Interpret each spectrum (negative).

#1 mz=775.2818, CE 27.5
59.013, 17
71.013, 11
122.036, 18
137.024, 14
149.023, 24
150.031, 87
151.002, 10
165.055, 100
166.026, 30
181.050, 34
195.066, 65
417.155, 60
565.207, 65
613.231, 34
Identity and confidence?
Mass differences fit C6H10O5 to 613.231. Small ions: 166.026 C6H4N3O3-, 150.031 C6H4N3O2-, 122.036 C5H4N3O-.

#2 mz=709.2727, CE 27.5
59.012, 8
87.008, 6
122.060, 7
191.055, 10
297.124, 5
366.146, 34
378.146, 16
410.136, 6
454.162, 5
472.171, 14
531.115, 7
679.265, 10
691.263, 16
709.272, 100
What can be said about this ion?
Mass differences fit H2O to 691.263. Formula candidates: C36H45N4O7S2- (96% of fragment height).

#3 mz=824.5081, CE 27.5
78.958, 9
83.013, 10
97.065, 9
125.096, 15
163.112, 14
185.117, 13
191.143, 15
207.102, 10
209.118, 77 <C12H17O3->
245.191, 29 <C17H25O->
277.217, 100 <C18H29O2->
289.181, 96 <C18H25O3->
307.191, 83 <C18H27O4->
502.294, 38 <C25H45NO7P->
Best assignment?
C44H75NO11P-; most likely C44H76NO11P as [M-H]-. No structure assigned. Class: Glycerophospholipids.
Structure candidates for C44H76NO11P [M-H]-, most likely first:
  CCC=CCC=CCC=CCCCCCCCC(=O)OCC(COP(=O)([O-])OCC[N+](C)(C)C)OC(=O)CC=CCC1C(O)CC(O)C1C=CC(O)CCCCC 0.10
  CCC=CCC=CCC=CCCCCCCCC(=O)OC(COC(=O)CC=CCC1C(O)CC(O)C1C=CC(O)CCCCC)COP(=O)([O-])OCC[N+](C)(C)C 0.04
  none of these 0.86

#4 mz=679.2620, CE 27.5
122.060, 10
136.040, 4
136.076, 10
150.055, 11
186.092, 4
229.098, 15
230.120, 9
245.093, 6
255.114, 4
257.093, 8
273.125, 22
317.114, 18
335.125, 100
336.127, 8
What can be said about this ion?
Formula candidates: C34H39N4O11- (95% of fragment height).

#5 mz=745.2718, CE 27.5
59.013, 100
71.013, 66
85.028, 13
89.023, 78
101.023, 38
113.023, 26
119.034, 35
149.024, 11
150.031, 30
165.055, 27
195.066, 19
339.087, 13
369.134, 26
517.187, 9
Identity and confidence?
Small ions: 150.031 C6H4N3O2-.

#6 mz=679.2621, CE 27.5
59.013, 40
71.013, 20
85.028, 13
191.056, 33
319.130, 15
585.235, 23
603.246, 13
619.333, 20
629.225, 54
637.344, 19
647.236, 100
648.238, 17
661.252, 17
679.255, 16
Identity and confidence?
Mass differences fit H2O to 661.252, CH4O to 647.236. Formula candidates: C34H39N4O11- (82% of fragment height).

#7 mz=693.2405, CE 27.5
191.056, 3
225.055, 3
226.063, 9
253.050, 4
254.058, 11 <C15H10O4-•>
309.113, 100 <C19H17O4->
310.117, 9
471.166, 8 <C25H27O9->
Which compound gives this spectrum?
Ion formula probably C33H41O16-.

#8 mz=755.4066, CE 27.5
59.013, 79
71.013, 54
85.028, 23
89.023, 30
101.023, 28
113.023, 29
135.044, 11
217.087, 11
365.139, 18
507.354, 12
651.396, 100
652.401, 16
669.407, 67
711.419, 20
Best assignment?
Mass differences fit CO2 to 711.419, C3H2O3 to 669.407.

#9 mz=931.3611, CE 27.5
71.013, 71
89.023, 37
101.023, 35
113.023, 27
187.112, 43
297.077, 26 <C17H13O5->
309.077, 49 <C18H13O5->
312.100, 34 <C18H16O5-•>
324.100, 39
327.124, 80 <C19H19O5->
339.123, 77 <C20H19O5->
393.155, 30 <C20H25O8->
751.296, 100 <C40H47O14->
931.357, 29 <C46H59O20- precursor>
Annotation?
C46H59O20-; most likely C46H60O20 as [M-H]-. No structure assigned.

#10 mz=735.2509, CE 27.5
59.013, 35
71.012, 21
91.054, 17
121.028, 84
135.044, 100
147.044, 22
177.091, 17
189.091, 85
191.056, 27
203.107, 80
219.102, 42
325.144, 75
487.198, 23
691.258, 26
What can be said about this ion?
C35H43O17-; most likely C35H44O17 as [M-H]-. No structure assigned.

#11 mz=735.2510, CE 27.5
59.013, 22
96.959, 23
109.028, 16
121.029, 38
135.044, 100
147.044, 23 <C9H7O2->
177.091, 12
189.092, 45 <C12H13O2->
191.056, 18 <C7H11O6->
203.107, 92 <C13H15O2->
215.108, 13 <C14H15O2->
325.144, 69 <C20H21O4->
487.197, 44 <C26H31O9->
529.207, 39 <C28H33O10->
Identity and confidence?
C35H43O17-; most likely C35H44O17 as [M-H]-. No structure assigned.

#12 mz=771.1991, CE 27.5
59.012, 5
107.013, 3
151.003, 9
178.998, 8
191.055, 3
227.034, 4
243.029, 15 <C13H7O5->
255.030, 35
271.025, 75
272.029, 7
299.020, 7
300.027, 100 <C15H8O7-•>
301.034, 16
771.198, 53 <C33H39O21- precursor>
Annotation?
[M-H]- of C33H40O21; a weak lead is CC1OC(OCC2OC(Oc3c(-c4ccc(O)c(O)c4)oc4cc(O)cc(O)c4c3=O)C(O)C(O)C2OC2OC(CO)C(O)C(O)C2O)C(O)C(O)C1O or something close to it. Class: Flavonoids.
Structure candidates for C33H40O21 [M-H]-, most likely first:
  quercetin-3-O-glc-1-3-rham-1-6-glucoside, CC1OC(OCC2OC(Oc3c(-c4ccc(O)c(O)c4)oc4cc(O)cc(O)c4c3=O)C(O)C(O)C2O)C(O)C(OC2OC(CO)C(O)C(O)C2O)C1O 0.19
  Peruvianoside III, CC1OC(OCC2OC(Oc3c(-c4ccc(O)c(O)c4)oc4cc(O)cc(O)c4c3=O)C(OC3OC(CO)C(O)C(O)C3O)C(O)C2O)C(O)C(O)C1O 0.17
  Quercetin 3-(2G-rhamnosylgentiobioside), CC1OC(OC2C(Oc3c(-c4ccc(O)c(O)c4)oc4cc(O)cc(O)c4c3=O)OC(COC3OC(CO)C(O)C(O)C3O)C(O)C2O)C(O)C(O)C1O 0.07
  CC1OC(OCC2OC(Oc3c(-c4ccc(O)c(O)c4)oc4cc(O)cc(O)c4c3=O)C(O)C(O)C2OC2OC(CO)C(O)C(O)C2O)C(O)C(O)C1O 0.03
  none of these 0.54

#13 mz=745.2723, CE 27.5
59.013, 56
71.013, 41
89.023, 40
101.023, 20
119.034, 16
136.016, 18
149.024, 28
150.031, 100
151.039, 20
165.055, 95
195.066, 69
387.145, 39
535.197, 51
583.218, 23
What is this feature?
Small ions: 150.031 C6H4N3O2-. Formula candidates: C38H41N4O12- (100% of fragment height).

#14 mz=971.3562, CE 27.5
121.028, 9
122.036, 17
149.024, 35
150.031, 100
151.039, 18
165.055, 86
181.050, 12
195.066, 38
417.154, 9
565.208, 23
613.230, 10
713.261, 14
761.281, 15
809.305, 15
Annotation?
Mass differences fit C6H10O5 to 809.305. Small ions: 150.031 C6H4N3O2-, 122.036 C5H4N3O-.

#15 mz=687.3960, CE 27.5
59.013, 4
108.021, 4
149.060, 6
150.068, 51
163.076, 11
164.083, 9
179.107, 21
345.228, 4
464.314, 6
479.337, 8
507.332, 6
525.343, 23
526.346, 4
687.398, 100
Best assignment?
Mass differences fit C6H10O5 to 525.343. Small ions: 108.021 C4H2N3O-.

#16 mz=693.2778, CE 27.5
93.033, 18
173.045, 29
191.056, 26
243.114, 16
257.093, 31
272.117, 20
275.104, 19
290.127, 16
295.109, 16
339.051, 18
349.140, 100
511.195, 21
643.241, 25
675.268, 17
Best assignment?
Mass differences fit H2O to 675.268. Formula candidates: C35H41N4O11- (100% of fragment height).

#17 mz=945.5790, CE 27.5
71.013, 23
78.958, 7
89.023, 20
101.023, 19
113.023, 9
119.034, 6
125.023, 9
152.995, 11
185.118, 6 <C10H17O3->
235.082, 11 <C9H15O7->
255.233, 55 <C16H31O2->
291.197, 59 <C18H27O3->
397.135, 100 <C15H25O12->
415.146, 29 <C15H27O13->
What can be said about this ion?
Ion formula probably C49H85O17-.

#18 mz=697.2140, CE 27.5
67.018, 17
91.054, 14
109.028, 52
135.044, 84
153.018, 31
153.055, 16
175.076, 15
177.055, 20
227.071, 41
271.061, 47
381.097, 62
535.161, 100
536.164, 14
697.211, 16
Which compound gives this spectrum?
Mass differences fit C6H10O5 to 535.161.

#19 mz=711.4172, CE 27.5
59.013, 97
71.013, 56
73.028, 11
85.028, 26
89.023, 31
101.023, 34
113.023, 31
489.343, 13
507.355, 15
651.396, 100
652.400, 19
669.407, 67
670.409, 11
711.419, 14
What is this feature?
Mass differences fit C2H2O to 669.407, C2H4O2 to 651.396.

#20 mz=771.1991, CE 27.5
151.003, 9
243.030, 5 <C13H7O5->
255.029, 5
271.025, 55
272.029, 4
299.020, 100
300.026, 32
301.035, 38 <C15H9O7->
302.039, 3
462.081, 11 <C21H18O12-•>
463.087, 6
609.146, 34 <C27H29O16->
610.151, 4
771.199, 41 <C33H39O21- precursor>
Best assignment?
[M-H]- of C33H40O21; a weak lead is Quercetin 3-galactoside-7-neohesperidoside, CC1OC(OC2C(Oc3cc(O)c4c(=O)c(OC5OC(CO)C(O)C(O)C5O)c(-c5ccc(O)c(O)c5)oc4c3)OC(CO)C(O)C2O)C(O)C(O)C1O or something close to it. Class: Flavonoids.
Structure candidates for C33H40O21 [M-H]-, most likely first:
  CC1OC(Oc2c(-c3ccc(O)c(O)c3)oc3cc(OC4OC(CO)C(O)C(O)C4O)cc(O)c3c2=O)C(OC2OC(CO)C(O)C(O)C2O)C(O)C1O 0.20
  CC1OC(OC2C(Oc3c(-c4ccc(O)c(O)c4)oc4cc(OC5OC(CO)C(O)C(O)C5O)cc(O)c4c3=O)OC(CO)C(O)C2O)C(O)C(O)C1O 0.15
  Quercetin 3-galactoside-7-neohesperidoside, CC1OC(OC2C(Oc3cc(O)c4c(=O)c(OC5OC(CO)C(O)C(O)C5O)c(-c5ccc(O)c(O)c5)oc4c3)OC(CO)C(O)C2O)C(O)C(O)C1O 0.13
  quercetin 3-rutinoside-7-galactoside, CC1OC(OCC2OC(Oc3c(-c4ccc(O)c(O)c4)oc4cc(OC5OC(CO)C(O)C(O)C5O)cc(O)c4c3=O)C(O)C(O)C2O)C(O)C(O)C1O 0.12
  none of these 0.40

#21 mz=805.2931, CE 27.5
137.023, 16
151.003, 5
165.019, 83
166.027, 12 <C8H6O4-•>
179.034, 11 <C9H7O4->
180.042, 52 <C9H8O4-•>
181.050, 15
195.066, 71 <C10H11O4->
210.053, 12 <C10H10O5-•>
225.076, 100 <C11H13O5->
226.080, 5
387.149, 5
417.155, 23 <C22H25O8->
643.240, 10 <C33H39O13->
Identity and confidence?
[M-H]- of C39H50O18; a weak lead is COc1cc(C(O)C(CO)Oc2c(OC)cc(C3OCC4C(c5cc(OC)c(OC6OC(CO)C(O)C(O)C6O)c(OC)c5)OCC34)cc2OC)cc(OC)c1O or something close to it. Class: Lignan glycosides.

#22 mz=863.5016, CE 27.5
71.013, 18
83.049, 5
89.023, 15
101.023, 12
113.023, 7
125.023, 7
209.118, 100 <C12H17O3->
210.121, 5
227.128, 13 <C12H19O4->
235.082, 5 <C9H15O7->
255.233, 55 <C16H31O2->
379.125, 7 <C15H23O11->
397.135, 37 <C15H25O12->
415.145, 7 <C15H27O13->
Best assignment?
Ion formula probably C43H75O17-.

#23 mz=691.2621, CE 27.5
122.060, 10 <C5H6N4-•>
136.039, 4
136.076, 10
150.055, 10 <C6H6N4O-•>
152.071, 4
229.098, 15 <C13H13N2O2->
230.120, 8
245.093, 5 <C13H13N2O3->
255.113, 4 <C15H15N2O2->
257.093, 7 <C14H13N2O3->
273.124, 22 <C15H17N2O3->
317.114, 21 <C16H17N2O5->
335.125, 100 <C16H19N2O6->
336.129, 8
What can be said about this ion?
Ion formula probably C35H39N4O11-.

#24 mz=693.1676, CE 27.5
85.028, 9
87.007, 10
93.033, 40
109.028, 10
111.044, 8
133.029, 54
135.044, 51
173.045, 28
177.019, 19
179.034, 9 <C9H7O4->
191.055, 100 <C7H11O6->
215.055, 28 <C9H11O6->
351.072, 86 <C16H15O9->
621.146, 8 <C28H29O16- (loss of C3H4O2)>
Best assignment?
C31H33O18-; most likely C31H34O18 as [M-H]-. No structure assigned.

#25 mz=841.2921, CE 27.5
93.034, 11
109.028, 12
121.028, 43
191.055, 29
229.050, 26 <C13H9O4->
269.082, 12 <C16H13O4->
379.083, 16 <C21H15O7->
420.122, 11 <C24H20O7-•>
575.229, 22 <C33H35O9->
592.232, 16 <C33H36O10-•>
593.239, 94 <C33H37O10->
594.245, 13
797.303, 100 <C41H49O16- (loss of CO2)>
798.304, 21
Annotation?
Ion formula probably C42H49O18-.

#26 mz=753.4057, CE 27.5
59.012, 20
109.065, 23
163.112, 27
197.118, 45 <C11H17O3->
207.102, 88 <C12H15O3->
209.118, 100
225.113, 35 <C12H17O4->
253.092, 33 <C9H17O8->
289.180, 35
291.196, 28 <C18H27O3->
307.192, 28 <C18H27O4->
309.207, 67 <C18H29O4->
421.165, 37
753.405, 61 <C39H61O14- precursor>
Annotation?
C39H61O14-; most likely C39H62O14 as [M-H]-. No structure assigned.

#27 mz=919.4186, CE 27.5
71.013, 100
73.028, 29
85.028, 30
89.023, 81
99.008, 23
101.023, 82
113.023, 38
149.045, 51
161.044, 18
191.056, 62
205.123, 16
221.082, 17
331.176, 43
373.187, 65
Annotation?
The ion is C43H67O21-.

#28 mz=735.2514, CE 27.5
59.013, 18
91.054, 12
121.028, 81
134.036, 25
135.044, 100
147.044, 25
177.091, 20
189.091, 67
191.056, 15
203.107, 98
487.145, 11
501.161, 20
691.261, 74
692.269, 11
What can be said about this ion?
C35H43O17-; most likely C35H44O17 as [M-H]-. No structure assigned.

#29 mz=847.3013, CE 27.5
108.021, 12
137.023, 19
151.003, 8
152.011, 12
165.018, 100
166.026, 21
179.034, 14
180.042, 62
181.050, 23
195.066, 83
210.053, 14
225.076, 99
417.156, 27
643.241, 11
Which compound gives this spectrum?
Small ions: 166.026 C6H4N3O3-, 108.021 C4H2N3O-.

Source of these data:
Study organism: Morus alba
Instrument: Q Exactive
Project: Reference metabolome of Morus alba, several tissues, redundant spectra removed
